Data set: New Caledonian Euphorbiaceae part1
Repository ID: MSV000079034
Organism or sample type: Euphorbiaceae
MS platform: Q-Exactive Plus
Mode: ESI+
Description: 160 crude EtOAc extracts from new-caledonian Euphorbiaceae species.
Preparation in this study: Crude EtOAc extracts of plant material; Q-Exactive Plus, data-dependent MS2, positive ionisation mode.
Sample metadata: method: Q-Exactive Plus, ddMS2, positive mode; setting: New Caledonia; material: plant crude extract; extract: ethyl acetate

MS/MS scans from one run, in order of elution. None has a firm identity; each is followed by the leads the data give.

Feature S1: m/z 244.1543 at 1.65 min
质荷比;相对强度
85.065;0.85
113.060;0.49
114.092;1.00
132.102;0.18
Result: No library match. Formula: undetermined. Small ions: 132.102 C6H14NO2+, 114.092 C6H12NO+, 113.060 C6H9O2+, 85.065 C5H9O+.

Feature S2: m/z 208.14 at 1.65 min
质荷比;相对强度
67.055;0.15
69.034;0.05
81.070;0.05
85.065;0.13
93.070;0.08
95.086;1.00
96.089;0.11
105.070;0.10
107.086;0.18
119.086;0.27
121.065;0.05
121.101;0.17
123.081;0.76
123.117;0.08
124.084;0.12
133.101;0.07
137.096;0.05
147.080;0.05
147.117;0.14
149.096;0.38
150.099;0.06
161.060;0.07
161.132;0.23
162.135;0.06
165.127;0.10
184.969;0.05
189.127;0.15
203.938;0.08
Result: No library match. Formula: undetermined.

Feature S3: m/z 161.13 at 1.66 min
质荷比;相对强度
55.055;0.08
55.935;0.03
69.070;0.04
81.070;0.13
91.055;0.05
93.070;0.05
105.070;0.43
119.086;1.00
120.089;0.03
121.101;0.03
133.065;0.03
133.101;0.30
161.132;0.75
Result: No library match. Formula: undetermined. Small ions: 81.070 C6H9+.

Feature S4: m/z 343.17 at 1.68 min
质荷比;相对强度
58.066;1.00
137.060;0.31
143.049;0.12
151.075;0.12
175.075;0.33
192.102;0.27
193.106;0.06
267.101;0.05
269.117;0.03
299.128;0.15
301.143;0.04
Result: Reads as calcium adduct ion (CaC18H27N2O2+). (p = 0.54)

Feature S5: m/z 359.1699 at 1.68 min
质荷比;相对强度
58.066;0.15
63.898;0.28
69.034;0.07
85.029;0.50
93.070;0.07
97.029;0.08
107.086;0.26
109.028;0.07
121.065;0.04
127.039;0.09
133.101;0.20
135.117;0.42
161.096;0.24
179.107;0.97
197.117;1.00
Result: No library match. Formula: undetermined. Small ions: 135.117 C10H15+, 133.101 C10H13+, 107.086 C8H11+, 85.029 C4H5O2+, 58.066 C3H8N+.

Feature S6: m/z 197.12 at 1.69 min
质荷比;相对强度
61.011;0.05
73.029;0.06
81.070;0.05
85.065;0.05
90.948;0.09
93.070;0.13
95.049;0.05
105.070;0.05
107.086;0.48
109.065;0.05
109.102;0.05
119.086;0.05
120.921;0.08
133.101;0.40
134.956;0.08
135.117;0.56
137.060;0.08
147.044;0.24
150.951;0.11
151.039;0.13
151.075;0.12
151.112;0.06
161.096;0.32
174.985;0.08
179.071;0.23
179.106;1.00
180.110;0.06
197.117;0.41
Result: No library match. Formula: undetermined.

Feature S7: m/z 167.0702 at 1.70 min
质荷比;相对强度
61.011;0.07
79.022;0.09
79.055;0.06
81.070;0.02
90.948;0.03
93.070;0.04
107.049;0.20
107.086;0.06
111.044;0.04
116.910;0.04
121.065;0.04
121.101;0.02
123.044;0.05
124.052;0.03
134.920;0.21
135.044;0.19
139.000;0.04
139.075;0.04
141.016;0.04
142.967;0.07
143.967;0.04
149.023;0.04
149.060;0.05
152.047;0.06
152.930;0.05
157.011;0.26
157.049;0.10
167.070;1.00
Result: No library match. Formula: undetermined. Small ions: 123.044 C7H7O2+, 107.086 C8H11+, 107.049 C7H7O+, 93.070 C7H9+, 79.055 C6H7+.

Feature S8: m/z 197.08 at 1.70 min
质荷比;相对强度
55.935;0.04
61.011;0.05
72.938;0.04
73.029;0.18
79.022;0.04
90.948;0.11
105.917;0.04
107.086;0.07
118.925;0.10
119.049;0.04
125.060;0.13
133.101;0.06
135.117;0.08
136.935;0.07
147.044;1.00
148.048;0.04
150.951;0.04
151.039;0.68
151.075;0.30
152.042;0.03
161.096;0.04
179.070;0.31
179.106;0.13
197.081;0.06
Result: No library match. Formula: undetermined. Small ions: 125.060 C7H9O2+, 107.086 C8H11+, 73.029 C3H5O2+.

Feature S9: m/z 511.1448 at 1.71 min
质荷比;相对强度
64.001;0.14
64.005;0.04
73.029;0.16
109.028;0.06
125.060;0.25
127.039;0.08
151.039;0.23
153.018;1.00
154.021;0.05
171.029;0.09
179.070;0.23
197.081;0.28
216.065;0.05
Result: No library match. Formula: undetermined. Small ions: 127.039 C6H7O3+, 125.060 C7H9O2+, 109.028 C6H5O2+, 73.029 C3H5O2+.

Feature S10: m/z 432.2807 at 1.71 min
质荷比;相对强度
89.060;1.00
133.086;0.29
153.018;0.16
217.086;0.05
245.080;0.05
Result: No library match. Formula: undetermined. Small ions: 133.086 C6H13O3+, 89.060 C4H9O2+. Often a marker: 133.086 (polyethylene glycol unit), 89.060 (polyethylene glycol unit); isomers are possible.

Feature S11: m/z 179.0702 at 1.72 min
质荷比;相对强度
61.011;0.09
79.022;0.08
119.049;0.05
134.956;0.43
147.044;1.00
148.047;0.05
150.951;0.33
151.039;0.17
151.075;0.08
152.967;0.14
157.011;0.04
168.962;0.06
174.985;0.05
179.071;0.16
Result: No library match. Formula: undetermined.

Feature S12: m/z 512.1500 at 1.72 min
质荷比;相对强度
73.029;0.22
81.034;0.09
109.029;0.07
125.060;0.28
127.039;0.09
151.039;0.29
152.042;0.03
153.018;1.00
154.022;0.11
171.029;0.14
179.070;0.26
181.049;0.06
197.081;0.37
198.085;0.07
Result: Best ion formula, uncertain: C23H27O13+. What was isolated is the M+1 isotope of that ion. (p = 0.78)

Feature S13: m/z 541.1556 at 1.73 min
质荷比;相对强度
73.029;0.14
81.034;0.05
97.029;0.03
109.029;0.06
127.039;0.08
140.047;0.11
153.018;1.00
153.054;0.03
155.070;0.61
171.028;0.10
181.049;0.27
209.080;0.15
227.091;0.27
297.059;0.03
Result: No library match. Formula: undetermined. Small ions: 155.070 C8H11O3+, 127.039 C6H7O3+, 109.029 C6H5O2+, 81.034 C5H5O+, 73.029 C3H5O2+.

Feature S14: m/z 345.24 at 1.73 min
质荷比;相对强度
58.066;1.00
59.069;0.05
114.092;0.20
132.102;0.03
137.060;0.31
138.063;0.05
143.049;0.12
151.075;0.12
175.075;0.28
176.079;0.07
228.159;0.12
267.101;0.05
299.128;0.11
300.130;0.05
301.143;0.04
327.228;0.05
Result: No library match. Formula: undetermined. Small ions: 114.092 C6H12NO+, 58.066 C3H8N+.

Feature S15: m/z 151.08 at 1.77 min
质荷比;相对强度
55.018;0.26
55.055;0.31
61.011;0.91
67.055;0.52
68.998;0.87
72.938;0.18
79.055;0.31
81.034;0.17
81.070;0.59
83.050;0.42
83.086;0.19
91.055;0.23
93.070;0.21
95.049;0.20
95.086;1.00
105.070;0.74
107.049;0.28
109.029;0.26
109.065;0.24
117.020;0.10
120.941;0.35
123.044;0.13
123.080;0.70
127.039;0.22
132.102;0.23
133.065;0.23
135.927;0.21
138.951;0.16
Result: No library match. Formula: undetermined.

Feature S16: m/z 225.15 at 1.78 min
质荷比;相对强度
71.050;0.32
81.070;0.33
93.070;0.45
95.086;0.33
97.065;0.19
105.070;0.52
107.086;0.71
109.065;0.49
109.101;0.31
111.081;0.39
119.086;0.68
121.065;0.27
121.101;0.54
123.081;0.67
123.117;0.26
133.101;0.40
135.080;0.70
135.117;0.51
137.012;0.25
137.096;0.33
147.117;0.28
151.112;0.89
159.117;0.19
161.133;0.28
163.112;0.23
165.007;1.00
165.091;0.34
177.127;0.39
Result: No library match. Formula: undetermined. Small ions: 151.112 C10H15O+, 135.080 C9H11O+, 123.081 C8H11O+, 119.086 C9H11+, 107.086 C8H11+.

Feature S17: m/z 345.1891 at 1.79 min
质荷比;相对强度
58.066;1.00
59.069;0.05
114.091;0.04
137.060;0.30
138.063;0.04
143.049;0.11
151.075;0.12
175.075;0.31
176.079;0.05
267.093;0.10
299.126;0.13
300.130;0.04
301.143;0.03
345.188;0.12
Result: Best ion formula, uncertain: C20H26NO4+. What was isolated is the M+1 isotope of that ion. (p = 0.77)

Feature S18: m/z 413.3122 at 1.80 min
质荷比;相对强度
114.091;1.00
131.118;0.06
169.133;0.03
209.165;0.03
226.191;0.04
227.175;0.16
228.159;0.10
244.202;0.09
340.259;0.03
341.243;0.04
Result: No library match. Formula: undetermined. Small ions: 131.118 C6H15N2O+, 114.091 C6H12NO+.

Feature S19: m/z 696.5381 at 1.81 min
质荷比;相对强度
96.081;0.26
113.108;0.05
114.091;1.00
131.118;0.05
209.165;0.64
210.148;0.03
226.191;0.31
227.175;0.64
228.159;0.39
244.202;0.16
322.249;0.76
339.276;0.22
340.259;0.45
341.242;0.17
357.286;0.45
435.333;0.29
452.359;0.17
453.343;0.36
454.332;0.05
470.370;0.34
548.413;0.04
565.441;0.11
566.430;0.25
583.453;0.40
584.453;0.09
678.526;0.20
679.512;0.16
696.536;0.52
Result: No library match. Formula: undetermined. Small ions: 131.118 C6H15N2O+, 114.091 C6H12NO+, 96.081 C6H10N+.
